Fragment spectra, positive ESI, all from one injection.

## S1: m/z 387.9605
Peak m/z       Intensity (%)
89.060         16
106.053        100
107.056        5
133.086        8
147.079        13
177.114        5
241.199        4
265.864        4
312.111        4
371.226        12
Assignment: Fragments with one fitting formula: 133.086 C6H13O3+, 89.060 C4H9O2+. Often a marker: 89.060 (polyethylene glycol unit); isomers are possible. Formula: undetermined. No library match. Eluted at 237 s.

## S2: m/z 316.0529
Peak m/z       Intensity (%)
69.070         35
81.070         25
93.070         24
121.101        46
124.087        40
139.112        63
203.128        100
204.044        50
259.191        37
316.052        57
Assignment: Fragments with one fitting formula: 93.070 C7H9+, 81.070 C6H9+, 69.070 C5H9+. Formula: undetermined. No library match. Eluted at 290 s.

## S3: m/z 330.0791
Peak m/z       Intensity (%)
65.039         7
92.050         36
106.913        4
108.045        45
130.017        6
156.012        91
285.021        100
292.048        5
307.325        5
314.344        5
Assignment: Losses from the precursor: C2H7N to 285.021. Fragments with one fitting formula: 108.045 C6H6NO+, 92.050 C6H6N+, 65.039 C5H5+. Formula: undetermined. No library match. Eluted at 255 s.

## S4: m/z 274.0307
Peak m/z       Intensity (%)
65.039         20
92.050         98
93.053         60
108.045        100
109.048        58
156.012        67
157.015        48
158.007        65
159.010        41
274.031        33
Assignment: Fragments with one fitting formula: 108.045 C6H6NO+, 92.050 C6H6N+, 65.039 C5H5+. Formula: undetermined. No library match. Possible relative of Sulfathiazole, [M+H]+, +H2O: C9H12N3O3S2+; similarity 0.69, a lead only. Eluted at 235 s.

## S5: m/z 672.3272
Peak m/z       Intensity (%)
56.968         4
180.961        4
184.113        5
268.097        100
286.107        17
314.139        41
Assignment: Tentative formulas, best first: C29H56NO12P2+ (93% of fragment height). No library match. Eluted at 390 s.

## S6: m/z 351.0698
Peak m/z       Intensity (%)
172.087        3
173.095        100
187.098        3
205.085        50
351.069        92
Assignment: Tentative formulas, best first: C10H16N4O8P+ (86% of fragment height). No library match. Eluted at 239 s.

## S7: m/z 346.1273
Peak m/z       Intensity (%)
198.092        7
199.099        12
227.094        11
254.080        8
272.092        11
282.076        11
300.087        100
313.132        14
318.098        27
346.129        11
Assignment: Ion formula probably C18H20NO6+. Estimated probability 0.69. Eluted at 390 s.

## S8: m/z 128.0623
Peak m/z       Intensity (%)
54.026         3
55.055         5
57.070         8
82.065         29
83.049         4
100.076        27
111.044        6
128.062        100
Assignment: Formula: undetermined. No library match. Eluted at 324 s.

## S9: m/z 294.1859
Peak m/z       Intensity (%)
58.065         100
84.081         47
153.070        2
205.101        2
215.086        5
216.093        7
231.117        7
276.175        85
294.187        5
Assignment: Losses from the precursor: H2O to 276.175. [M+H]+ of C20H23NO; best candidate, uncertain: E-10-Hydroxyamitriptyline, CN(C)CCC=C1c2ccccc2CC(O)c2ccccc21. Class: Dibenzocycloheptenes. Estimated probability 0.70. Eluted at 306 s.
Chance of each structure for C20H23NO [M+H]+: E-10-Hydroxyamitriptyline, CN(C)CCC=C1c2ccccc2CC(O)c2ccccc21: 70%; CN(C)CCCC1(O)c2ccccc2C=Cc2ccccc21: 7%; other: 23%

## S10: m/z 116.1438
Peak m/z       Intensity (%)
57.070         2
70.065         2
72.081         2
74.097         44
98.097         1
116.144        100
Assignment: Losses from the precursor: C3H6 to 74.097. Ion C7H18N+, likely [M+H]+ of C7H17N; structure open. Class: Organonitrogen compounds. Estimated probability 0.89. Eluted at 322 s.
Chance of each structure for C7H17N [M+H]+: Butylisopropylamine, CCCCNC(C)C: 9%; methanidyl(dipropyl)azanium, [CH2-][NH+](CCC)CCC: 3%; other: 88%

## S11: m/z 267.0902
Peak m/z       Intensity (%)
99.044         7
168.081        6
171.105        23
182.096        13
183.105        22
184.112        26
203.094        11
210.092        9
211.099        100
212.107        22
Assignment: Fragments with one fitting formula: 99.044 C5H7O2+. Tentative formulas, best first: C13H16ClN2O2+ (82% of fragment height). The first would be C13H15ClN2O2 as [M+H]+. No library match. Eluted at 389 s.

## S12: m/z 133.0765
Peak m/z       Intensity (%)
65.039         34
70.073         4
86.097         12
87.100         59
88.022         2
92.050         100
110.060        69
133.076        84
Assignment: Ion formula C8H9N2+; adduct and structure open. Eluted at 233 s.

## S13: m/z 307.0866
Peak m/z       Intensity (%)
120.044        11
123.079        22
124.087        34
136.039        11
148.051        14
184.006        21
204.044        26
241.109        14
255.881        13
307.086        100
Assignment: [M+H]+ of C13H14N4O3S, probably Cc1cc(C)nc(NS(=O)(=O)c2ccc(NC=O)cc2)n1. Class: Benzene and substituted derivatives. Estimated probability 0.70. Eluted at 231 s.
Chance of each structure for C13H14N4O3S [M+H]+: Cc1cc(C)nc(NS(=O)(=O)c2ccc(NC=O)cc2)n1: 70%; other: 30%

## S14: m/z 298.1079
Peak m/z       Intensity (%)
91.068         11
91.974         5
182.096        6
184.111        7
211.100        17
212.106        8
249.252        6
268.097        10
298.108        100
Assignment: Losses from the precursor: CH2O to 268.097. Ion formula probably C17H16NO4+. Eluted at 368 s.

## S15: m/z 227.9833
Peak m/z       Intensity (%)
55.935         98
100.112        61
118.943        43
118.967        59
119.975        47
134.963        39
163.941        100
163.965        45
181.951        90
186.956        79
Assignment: Likely inorganic or metal-containing ion. Estimated probability 0.65. Eluted at 195 s.

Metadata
Mass spectrometer: Q Exactive
Run type: pooled QC
Title: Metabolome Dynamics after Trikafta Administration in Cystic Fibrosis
Tags: Cystic fibrosis, TRIKAFTA
